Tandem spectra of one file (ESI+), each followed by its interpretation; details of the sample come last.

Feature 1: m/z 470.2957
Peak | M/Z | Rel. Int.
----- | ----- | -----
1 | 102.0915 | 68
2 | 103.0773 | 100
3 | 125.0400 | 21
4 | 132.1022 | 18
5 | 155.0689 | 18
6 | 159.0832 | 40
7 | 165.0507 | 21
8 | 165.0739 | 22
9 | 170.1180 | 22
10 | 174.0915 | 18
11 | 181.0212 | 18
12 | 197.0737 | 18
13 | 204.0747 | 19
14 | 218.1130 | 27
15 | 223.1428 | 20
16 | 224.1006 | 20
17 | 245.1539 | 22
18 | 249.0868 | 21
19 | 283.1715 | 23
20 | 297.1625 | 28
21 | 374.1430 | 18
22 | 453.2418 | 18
Formula: undetermined. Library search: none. Retention 4.4 min.

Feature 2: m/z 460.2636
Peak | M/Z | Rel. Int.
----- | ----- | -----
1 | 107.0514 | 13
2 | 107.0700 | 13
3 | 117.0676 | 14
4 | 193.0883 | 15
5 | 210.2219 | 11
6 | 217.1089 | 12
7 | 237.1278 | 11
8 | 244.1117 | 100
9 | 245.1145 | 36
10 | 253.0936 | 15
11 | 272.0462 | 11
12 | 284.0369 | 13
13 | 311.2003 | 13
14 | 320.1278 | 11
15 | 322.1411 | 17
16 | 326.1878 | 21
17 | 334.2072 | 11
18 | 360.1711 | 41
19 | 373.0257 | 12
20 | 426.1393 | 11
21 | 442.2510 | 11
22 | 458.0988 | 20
Precursor loses H2O to 442.2510. By mass alone: 107.0700 C4H11O3+. Formula: undetermined. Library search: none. Retention 5.1 min.

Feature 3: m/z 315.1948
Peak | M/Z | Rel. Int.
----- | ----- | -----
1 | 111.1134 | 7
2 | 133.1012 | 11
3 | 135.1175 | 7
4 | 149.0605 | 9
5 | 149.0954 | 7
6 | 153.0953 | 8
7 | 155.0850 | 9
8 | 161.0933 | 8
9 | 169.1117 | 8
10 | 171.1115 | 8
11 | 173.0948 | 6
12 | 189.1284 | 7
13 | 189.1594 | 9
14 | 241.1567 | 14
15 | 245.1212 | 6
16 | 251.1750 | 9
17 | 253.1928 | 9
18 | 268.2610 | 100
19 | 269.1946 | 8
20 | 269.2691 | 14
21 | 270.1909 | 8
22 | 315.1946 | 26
C20H27O3+; most likely C20H26O3 as [M+H]+. No structure assigned. Much of the strong signal is not assigned to this ion. Retention 5.5 min.

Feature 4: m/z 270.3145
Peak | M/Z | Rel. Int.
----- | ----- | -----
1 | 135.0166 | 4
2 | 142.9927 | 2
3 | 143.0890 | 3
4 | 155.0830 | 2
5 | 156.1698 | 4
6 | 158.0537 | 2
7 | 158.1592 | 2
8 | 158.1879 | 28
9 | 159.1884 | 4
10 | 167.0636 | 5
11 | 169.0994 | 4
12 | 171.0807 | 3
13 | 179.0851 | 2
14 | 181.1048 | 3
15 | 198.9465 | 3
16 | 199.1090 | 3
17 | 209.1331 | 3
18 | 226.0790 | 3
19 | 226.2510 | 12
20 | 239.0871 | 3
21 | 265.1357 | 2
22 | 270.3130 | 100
Tentative composition C18H40N+. Retention 5.7 min.

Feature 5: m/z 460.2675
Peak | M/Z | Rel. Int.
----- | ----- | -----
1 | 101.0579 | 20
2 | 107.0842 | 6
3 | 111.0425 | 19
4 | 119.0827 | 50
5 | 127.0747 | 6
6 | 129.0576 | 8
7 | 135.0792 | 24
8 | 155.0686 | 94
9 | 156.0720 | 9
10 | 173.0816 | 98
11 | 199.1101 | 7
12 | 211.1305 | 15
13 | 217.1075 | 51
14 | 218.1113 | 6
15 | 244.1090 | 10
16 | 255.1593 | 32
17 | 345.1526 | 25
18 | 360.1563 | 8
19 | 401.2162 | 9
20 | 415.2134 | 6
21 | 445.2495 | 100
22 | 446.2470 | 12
Tentative composition C25H35N5NaO2+. This scan alone may not settle the call. (p = 0.72). Retention 5.4 min.
Peaks: 127.0747 C7H11O2+; 135.0792 C9H11O+; 173.0816 C9H9N4+; 217.1075 C11H13N4O+; 401.2162 C24H30N2NaO2+ (CH5N3 lost)

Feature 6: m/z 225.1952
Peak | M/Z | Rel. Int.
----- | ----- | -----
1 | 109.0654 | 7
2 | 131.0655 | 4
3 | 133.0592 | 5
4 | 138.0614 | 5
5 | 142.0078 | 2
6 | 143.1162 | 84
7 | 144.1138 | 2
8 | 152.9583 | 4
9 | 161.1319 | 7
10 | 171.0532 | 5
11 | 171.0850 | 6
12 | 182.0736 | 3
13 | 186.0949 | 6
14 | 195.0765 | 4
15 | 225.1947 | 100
[M+H]+ of C13H24N2O, probably Dicyclohexylurea, O=C(NC1CCCCC1)NC1CCCCC1. This scan alone may not settle the call. (p = 0.78). Retention 4.8 min.
Candidates for C13H24N2O [M+H]+, with the chance of each: Dicyclohexylurea, O=C(NC1CCCCC1)NC1CCCCC1: 0.78; something else: 0.22
Peaks: 109.0654 C7H9O+; 143.1162 C7H15N2O+ (C6H10 lost); 161.1319 C12H17+ (CH8N2O lost); 225.1947 precursor

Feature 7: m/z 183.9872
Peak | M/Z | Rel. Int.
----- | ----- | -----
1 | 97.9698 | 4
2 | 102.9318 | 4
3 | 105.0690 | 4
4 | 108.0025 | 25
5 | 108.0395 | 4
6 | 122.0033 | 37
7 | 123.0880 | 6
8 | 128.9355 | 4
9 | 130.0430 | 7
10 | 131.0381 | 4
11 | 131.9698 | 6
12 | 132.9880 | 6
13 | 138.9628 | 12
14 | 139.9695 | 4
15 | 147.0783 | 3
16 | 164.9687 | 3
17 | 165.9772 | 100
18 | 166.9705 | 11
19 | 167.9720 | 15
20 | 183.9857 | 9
Tentative composition C7H6NOS2+. This spectrum alone may not be enough to confirm it. (p = 0.69). Retention 3.8 min.
Candidates for C7H5NOS2 [M+H]+, with the chance of each: 2-hydroxysulfanyl-1,3-benzothiazole, OSc1nc2ccccc2s1: 0.37; something else: 0.63
Peaks: 97.9698 C3NOS+ (C4H6S lost); 165.9772 C7H4NS2+ (H2O lost)

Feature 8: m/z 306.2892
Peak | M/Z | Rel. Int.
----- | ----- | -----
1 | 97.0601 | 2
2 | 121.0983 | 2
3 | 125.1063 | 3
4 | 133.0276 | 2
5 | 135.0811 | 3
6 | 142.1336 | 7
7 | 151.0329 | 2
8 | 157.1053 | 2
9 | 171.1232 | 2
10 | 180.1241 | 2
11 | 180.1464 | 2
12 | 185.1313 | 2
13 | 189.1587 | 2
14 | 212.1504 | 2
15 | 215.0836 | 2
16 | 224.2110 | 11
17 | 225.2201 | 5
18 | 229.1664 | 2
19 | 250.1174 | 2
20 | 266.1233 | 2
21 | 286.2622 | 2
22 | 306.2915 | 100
Tentatively 1,2,3-tricyclohexylguanidine, C1CCC(N=C(NC2CCCCC2)NC2CCCCC2)CC1 (C19H35N3, [M+H]+). Retention 5.5 min.

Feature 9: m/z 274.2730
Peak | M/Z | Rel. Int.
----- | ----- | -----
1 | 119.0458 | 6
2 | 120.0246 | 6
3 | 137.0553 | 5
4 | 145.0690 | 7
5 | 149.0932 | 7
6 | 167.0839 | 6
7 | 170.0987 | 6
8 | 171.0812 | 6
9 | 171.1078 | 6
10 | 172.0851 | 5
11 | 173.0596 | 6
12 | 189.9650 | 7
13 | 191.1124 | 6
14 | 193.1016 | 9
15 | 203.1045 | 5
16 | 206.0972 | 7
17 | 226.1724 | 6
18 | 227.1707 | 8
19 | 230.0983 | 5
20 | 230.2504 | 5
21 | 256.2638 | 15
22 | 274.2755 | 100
Tentative composition C16H36NO2+. Retention 4.9 min.

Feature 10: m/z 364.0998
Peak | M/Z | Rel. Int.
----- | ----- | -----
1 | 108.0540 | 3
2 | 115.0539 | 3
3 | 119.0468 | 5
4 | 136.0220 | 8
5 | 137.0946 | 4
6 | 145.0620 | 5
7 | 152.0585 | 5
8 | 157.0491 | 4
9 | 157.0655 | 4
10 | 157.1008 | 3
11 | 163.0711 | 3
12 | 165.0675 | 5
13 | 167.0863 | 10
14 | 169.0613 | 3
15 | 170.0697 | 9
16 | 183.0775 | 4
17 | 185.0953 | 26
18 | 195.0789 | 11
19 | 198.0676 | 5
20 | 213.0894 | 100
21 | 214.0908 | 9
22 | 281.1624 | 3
Formula candidates: C15H19NNaO8+, score 0.11. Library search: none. Retention 5.1 min.

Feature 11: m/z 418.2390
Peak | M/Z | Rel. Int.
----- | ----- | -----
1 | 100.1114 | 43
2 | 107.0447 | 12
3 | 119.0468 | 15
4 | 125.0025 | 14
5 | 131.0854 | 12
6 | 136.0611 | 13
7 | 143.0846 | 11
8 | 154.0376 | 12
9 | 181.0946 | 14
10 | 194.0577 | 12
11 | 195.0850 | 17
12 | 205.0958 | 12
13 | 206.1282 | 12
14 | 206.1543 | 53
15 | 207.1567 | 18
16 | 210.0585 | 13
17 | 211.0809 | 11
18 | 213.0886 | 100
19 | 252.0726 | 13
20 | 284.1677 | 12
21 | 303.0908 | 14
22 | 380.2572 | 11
By mass alone: 131.0854 C10H11+, 100.1114 C6H14N+. Formula: undetermined. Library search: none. Retention 4.4 min.

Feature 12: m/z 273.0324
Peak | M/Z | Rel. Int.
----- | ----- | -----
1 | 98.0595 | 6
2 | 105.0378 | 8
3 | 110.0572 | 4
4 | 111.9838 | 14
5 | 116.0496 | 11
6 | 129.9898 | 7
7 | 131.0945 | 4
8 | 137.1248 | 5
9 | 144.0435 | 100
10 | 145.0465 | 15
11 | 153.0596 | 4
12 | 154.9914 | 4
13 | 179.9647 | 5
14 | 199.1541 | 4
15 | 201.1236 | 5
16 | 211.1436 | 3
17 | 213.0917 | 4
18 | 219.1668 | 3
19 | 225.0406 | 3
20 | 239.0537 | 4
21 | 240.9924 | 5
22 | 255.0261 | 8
By mass alone: 116.0496 C8H6N+. Formula candidates: C13H9N2O3S+, score 0.43. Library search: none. Retention 4.2 min.

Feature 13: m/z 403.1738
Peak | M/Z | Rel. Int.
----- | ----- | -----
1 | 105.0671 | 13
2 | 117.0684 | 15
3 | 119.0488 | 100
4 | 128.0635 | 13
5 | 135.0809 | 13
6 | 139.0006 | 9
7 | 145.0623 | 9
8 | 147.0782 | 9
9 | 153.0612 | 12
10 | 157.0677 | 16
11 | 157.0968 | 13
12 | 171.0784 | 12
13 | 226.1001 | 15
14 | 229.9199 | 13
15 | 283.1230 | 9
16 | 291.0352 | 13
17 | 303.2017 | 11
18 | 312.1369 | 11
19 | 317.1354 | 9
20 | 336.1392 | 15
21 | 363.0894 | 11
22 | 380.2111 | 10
Tentative composition C22H27O7+. (p = 0.87). Retention 4.9 min.
Peaks: 117.0684 C9H9+; 119.0488 C8H7O+; 135.0809 C9H11O+; 317.1354 C18H21O5+ (C4H6O2 lost)

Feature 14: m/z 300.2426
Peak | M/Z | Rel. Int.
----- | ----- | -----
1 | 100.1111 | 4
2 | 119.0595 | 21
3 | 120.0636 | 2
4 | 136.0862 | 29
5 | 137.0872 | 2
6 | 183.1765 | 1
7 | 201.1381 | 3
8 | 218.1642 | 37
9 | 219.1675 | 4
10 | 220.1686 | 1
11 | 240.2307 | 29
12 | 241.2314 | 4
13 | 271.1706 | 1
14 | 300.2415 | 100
[M+H]+ of C19H29N3, probably 1,2-dicyclohexyl-3-phenylguanidine, c1ccc(NC(=NC2CCCCC2)NC2CCCCC2)cc1. (p = 0.70). Retention 4.9 min.
Candidates for C19H29N3 [M+H]+, with the chance of each: 1,2-dicyclohexyl-3-phenylguanidine, c1ccc(NC(=NC2CCCCC2)NC2CCCCC2)cc1: 0.70; something else: 0.30
Peaks: 100.1111 C6H14N+; 119.0595 C7H7N2+; 136.0862 C7H10N3+; 201.1381 C13H17N2+ (C6H13N lost); 218.1642 C13H20N3+ (C6H10 lost); 300.2415 precursor

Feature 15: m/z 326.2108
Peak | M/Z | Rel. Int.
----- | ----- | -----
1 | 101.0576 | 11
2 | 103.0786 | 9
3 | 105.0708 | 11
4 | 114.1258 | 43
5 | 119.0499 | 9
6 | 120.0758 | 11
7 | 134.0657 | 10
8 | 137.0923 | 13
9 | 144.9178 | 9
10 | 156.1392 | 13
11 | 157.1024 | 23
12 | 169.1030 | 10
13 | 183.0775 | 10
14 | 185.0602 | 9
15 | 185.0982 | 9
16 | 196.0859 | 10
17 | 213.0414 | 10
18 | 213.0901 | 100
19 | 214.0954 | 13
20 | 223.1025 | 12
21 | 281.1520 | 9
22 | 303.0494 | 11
Tentative composition C21H28NO2+. Retention 4.0 min.

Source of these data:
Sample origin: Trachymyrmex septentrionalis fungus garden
Mass spectrometer: maXis
Study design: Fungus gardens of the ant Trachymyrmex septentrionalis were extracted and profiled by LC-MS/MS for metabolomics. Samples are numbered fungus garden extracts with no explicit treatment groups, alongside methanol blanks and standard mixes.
Method: C18 UHPLC, maXis Q-TOF ESI
Material: fungus garden
Extract: DCM:MeOH 2:1
Study: 20180213 NSF FGA metadata MassIVE
